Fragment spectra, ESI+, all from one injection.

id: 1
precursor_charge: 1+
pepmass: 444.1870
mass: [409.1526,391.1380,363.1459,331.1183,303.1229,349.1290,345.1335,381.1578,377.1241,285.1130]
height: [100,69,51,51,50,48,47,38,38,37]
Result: Formula: undetermined. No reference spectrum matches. Eluted at 4.5 min.

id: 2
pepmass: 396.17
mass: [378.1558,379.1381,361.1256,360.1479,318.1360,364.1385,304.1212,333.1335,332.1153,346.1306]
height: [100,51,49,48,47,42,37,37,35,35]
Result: Formula: undetermined. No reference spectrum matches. Eluted at 4.5 min.

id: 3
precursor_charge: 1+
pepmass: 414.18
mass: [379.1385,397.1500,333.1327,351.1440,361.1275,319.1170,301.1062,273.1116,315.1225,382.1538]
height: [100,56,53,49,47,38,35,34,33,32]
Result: Reads as metal adduct ion. Eluted at 4.7 min.

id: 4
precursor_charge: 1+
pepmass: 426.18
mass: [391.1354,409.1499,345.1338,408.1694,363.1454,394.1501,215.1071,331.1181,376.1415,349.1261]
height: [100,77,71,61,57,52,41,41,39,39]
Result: Formula: undetermined. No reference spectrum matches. Eluted at 4.7 min.

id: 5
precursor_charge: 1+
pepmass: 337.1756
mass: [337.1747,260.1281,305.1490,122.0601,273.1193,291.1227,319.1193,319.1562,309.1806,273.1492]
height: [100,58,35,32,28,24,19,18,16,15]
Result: Reads as metal adduct ion. Eluted at 4.9 min.

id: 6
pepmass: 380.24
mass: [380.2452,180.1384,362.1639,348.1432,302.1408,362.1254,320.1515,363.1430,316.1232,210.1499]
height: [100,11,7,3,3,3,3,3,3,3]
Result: Formula: undetermined. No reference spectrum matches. Eluted at 4.9 min.

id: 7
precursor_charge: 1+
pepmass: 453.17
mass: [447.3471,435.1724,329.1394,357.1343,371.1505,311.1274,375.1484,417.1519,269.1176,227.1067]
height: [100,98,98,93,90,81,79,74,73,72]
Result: Reads as metal adduct ion. Eluted at 5.0 min.

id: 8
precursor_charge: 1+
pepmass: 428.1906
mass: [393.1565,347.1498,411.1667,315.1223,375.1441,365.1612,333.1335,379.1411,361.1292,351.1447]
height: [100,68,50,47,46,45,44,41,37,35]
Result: Formula: undetermined. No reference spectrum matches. Eluted at 5.2 min.

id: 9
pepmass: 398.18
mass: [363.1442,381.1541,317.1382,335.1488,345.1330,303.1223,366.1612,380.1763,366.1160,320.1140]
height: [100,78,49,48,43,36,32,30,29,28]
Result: Formula: undetermined. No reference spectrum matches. Eluted at 5.4 min.

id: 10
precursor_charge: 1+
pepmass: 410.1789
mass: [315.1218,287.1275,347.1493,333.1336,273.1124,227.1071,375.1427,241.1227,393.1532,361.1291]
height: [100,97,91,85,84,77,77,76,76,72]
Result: Likely calcium adduct ion: CaC14H35O9Na+. Eluted at 5.5 min.

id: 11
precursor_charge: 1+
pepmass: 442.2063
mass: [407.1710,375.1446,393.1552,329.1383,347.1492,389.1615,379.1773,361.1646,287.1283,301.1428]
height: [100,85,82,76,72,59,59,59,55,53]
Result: Formula: undetermined. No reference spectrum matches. Eluted at 6.4 min.

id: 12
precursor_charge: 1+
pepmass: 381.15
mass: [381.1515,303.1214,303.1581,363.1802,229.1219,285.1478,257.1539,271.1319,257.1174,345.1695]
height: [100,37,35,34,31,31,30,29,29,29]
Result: Likely calcium adduct ion: CaC14H31NO6S+. Eluted at 6.9 min.

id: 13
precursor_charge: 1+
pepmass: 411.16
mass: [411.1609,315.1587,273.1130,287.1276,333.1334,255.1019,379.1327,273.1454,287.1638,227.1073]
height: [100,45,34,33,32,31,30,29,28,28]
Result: Likely calcium adduct ion: CaC15H33NO7S+. Eluted at 7.1 min.

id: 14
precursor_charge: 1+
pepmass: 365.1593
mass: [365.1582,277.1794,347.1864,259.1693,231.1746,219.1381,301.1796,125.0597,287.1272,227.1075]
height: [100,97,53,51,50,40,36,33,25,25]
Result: Formula: undetermined. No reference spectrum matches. Eluted at 7.6 min.

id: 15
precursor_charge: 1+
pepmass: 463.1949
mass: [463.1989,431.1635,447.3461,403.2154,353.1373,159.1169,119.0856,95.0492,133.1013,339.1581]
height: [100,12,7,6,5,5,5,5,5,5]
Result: Low-mass fragments fit 159.1169 C12H15+, 133.1013 C10H13+, 119.0856 C9H11+, 95.0492 C6H7O+. Formula: undetermined. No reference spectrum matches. Eluted at 8.4 min.

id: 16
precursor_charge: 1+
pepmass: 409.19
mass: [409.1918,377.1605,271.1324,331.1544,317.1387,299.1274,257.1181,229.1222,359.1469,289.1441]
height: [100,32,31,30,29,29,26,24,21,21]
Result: Likely calcium adduct ion: CaC17H36NO5Cl+. Eluted at 8.4 min.

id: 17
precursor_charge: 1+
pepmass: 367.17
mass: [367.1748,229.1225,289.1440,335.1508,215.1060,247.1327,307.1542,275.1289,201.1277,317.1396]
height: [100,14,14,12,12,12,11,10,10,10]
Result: Likely calcium adduct ion: CaC14H33NO5S+. Eluted at 8.5 min.

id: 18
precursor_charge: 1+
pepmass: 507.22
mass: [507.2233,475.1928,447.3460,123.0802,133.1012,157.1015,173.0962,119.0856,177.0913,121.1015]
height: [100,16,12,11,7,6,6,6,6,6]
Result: Low-mass fragments fit 133.1012 C10H13+, 121.1015 C9H13+, 119.0856 C9H11+. Formula: undetermined. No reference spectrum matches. Eluted at 8.8 min.

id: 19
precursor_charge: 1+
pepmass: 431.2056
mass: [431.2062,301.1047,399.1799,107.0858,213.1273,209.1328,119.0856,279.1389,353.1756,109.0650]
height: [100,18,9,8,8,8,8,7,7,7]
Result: Low-mass fragments fit 119.0856 C9H11+, 109.0650 C7H9O+, 107.0858 C8H11+. Formula: undetermined. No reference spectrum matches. Eluted at 8.9 min.

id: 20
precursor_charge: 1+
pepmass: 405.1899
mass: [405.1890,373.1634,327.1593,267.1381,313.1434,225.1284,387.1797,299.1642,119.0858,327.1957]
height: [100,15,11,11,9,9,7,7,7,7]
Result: Low-mass fragments fit 119.0858 C9H11+. Formula: undetermined. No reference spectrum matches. Eluted at 9.0 min.

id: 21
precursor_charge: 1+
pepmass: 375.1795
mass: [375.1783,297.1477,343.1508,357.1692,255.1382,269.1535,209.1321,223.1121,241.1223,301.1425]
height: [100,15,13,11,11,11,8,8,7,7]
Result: Formula: undetermined. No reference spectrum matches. Eluted at 9.0 min.

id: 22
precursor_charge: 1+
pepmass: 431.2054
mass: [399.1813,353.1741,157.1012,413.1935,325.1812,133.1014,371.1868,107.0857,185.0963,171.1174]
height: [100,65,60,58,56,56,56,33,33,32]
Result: Low-mass fragments fit 171.1174 C13H15+, 133.1014 C10H13+, 107.0857 C8H11+. Formula: undetermined. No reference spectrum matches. Eluted at 9.3 min.

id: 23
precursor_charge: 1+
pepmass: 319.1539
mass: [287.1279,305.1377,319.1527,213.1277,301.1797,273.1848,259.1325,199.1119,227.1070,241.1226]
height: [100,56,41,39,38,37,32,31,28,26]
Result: Formula: undetermined. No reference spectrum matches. Eluted at 9.4 min.

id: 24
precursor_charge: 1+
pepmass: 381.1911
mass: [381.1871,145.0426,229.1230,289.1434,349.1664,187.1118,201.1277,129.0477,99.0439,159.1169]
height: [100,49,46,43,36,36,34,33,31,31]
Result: Low-mass fragments fit 159.1169 C12H15+. Formula: undetermined. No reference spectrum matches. Eluted at 9.5 min.

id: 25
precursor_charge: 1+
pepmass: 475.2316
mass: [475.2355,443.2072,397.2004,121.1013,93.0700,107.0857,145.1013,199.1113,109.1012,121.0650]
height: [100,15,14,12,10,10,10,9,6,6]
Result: Low-mass fragments fit 145.1013 C11H13+, 121.1013 C9H13+, 121.0650 C8H9O+, 109.1012 C8H13+, 107.0857 C8H11+, 93.0700 C7H9+. Formula: undetermined. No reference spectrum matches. Eluted at 9.6 min.

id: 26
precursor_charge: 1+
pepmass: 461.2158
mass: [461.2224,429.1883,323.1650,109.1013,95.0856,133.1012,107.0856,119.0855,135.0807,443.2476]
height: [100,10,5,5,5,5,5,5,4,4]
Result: Low-mass fragments fit 135.0807 C9H11O+, 133.1012 C10H13+, 119.0855 C9H11+, 109.1013 C8H13+, 107.0856 C8H11+, 95.0856 C7H11+. Formula: undetermined. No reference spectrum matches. Eluted at 9.6 min.

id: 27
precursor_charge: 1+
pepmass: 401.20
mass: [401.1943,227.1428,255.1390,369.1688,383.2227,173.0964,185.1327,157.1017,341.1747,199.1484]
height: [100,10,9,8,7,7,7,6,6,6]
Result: Formula: undetermined. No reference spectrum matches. Eluted at 9.7 min.

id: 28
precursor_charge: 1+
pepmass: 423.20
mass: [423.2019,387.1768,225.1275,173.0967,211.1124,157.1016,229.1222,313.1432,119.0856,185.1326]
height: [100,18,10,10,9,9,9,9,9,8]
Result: Low-mass fragments fit 119.0856 C9H11+. Formula: undetermined. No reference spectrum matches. Eluted at 9.7 min.

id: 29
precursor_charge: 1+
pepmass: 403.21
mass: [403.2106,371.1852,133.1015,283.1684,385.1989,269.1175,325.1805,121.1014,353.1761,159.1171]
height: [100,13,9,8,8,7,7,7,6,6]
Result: Low-mass fragments fit 159.1171 C12H15+, 133.1015 C10H13+, 121.1014 C9H13+. Formula: undetermined. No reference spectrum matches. Eluted at 9.8 min.

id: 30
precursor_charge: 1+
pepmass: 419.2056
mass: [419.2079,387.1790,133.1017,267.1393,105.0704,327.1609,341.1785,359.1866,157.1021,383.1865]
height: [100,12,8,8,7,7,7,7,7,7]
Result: Low-mass fragments fit 133.1017 C10H13+, 105.0704 C8H9+. Formula: undetermined. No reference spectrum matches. Eluted at 9.8 min.

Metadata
Source given for the study: environmental samples
Acquired on: Q Exactive
Latitude and longitude as deposited: 34.85 N, 121.40 W
Method: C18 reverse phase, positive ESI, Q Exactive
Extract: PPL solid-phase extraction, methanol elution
Material: seawater dissolved organic matter
Dataset: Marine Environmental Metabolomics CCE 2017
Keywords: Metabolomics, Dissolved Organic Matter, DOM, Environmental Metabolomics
